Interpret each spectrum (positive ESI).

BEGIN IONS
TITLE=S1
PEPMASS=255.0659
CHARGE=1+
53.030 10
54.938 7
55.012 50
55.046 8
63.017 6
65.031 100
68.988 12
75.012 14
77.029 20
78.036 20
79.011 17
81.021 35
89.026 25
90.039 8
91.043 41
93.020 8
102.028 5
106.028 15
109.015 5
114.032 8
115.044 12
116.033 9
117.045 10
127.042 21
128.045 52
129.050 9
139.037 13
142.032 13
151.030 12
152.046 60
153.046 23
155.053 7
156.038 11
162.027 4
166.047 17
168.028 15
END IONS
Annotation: Tentative composition C15H11O4+. This scan alone may not settle the call. Some main peaks are unassigned, so the spectrum may be mixed. Eluted at 1.5 min.

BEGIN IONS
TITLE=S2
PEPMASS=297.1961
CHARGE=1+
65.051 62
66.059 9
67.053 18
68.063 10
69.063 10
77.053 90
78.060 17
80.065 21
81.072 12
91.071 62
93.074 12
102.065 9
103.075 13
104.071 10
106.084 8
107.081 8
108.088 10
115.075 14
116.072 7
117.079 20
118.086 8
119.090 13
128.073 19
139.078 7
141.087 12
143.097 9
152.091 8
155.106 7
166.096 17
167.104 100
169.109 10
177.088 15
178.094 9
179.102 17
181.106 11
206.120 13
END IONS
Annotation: The ion is C19H25N2O+. This scan alone may not settle the call. Some main peaks are unassigned, so the spectrum may be mixed. Eluted at 1.6 min.

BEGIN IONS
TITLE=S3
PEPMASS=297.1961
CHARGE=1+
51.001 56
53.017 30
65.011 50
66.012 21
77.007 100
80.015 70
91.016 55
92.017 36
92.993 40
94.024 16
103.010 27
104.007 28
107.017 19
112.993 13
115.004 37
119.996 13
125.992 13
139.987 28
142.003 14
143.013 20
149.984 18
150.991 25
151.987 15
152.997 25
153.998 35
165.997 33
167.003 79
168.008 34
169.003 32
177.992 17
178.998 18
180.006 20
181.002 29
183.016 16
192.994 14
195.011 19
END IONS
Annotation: Tentative composition C19H25N2O+. This scan alone may not settle the call. Some main peaks are unassigned, so the spectrum may be mixed. Eluted at 1.6 min.

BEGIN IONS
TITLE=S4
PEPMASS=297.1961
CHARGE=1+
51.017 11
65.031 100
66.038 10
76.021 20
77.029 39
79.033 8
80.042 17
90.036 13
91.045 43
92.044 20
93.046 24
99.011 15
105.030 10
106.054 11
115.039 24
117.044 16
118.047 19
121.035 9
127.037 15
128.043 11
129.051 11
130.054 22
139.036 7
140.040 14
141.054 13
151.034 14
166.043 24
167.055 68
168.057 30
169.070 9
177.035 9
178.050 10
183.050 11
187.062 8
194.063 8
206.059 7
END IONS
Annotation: Tentative composition C19H25N2O+. This scan alone may not settle the call. Some main peaks are unassigned, so the spectrum may be mixed. Eluted at 1.7 min.

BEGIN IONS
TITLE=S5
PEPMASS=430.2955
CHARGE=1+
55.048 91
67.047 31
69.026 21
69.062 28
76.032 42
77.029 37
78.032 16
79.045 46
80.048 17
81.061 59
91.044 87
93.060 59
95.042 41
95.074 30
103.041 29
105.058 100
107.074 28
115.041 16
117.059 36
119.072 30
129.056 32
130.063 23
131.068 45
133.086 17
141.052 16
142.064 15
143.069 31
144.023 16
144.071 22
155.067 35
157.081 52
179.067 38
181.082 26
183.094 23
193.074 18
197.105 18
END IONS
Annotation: Tentative composition C26H40NO4+. This scan alone may not settle the call. Some main peaks are unassigned, so the spectrum may be mixed. Eluted at 1.7 min.

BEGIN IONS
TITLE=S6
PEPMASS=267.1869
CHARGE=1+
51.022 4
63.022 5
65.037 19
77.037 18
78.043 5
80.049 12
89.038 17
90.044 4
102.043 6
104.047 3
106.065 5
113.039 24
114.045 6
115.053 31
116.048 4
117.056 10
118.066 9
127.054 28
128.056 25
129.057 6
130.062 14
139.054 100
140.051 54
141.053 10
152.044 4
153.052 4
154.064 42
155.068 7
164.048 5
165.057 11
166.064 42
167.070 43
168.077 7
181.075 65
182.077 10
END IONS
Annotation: Likely calcium adduct ion: CaC14H29NO+. Confidence 0.55. Eluted at 1.7 min.

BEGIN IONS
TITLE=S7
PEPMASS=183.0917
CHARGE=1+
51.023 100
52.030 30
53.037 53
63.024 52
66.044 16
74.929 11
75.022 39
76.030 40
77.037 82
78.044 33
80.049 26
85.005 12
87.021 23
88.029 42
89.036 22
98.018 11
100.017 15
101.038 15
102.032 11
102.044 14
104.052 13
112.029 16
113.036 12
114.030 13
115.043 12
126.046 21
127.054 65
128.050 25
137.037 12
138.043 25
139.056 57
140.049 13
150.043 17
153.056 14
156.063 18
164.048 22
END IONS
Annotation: Ion C12H11N2+, likely [M+H]+ of C12H10N2; structure open. This scan alone may not settle the call. Confidence 0.92. Eluted at 1.7 min.
Annotated peaks: 140.049 C10H6N+ (C2H5N lost); 128.050 C9H6N+ (C3H5N lost); 127.054 C10H7+ (C2H4N2 lost); 101.038 C8H5+ (C4H6N2 lost); 80.049 C5H6N+ (C7H5N lost); 77.037 C6H5+ (C6H6N2 lost); 63.024 C5H3+ (C7H8N2 lost); 53.037 C4H5+ (C8H6N2 lost); 51.023 C4H3+ (C8H8N2 lost)
Ranked candidates for C12H10N2 [M+H]+: 5,10-dihydrophenazine, c1ccc2c(c1)Nc1ccccc1N2 0.07; 9H-carbazol-3-amine, Nc1ccc2[nH]c3ccccc3c2c1 0.05; other 0.88

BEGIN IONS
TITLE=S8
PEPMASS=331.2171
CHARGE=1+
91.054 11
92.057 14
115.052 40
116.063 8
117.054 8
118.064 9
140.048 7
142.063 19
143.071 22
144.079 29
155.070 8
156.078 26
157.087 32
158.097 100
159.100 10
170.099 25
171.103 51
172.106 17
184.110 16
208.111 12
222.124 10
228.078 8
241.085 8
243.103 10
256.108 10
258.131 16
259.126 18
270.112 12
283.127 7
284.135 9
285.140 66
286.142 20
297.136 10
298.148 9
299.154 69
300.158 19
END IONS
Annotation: Tentatively CN1C(=CC2=[N+](C)c3ccccc3C2(C)C)C(C)(C)c2ccccc21 (C23H27N2, [M]+). Some main peaks are unassigned, so the spectrum may be mixed. Eluted at 1.7 min.

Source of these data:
Sample origin: Antarctic bacteria
Acquired on: Agilent QTOF
Sample: medium: CGA
Project: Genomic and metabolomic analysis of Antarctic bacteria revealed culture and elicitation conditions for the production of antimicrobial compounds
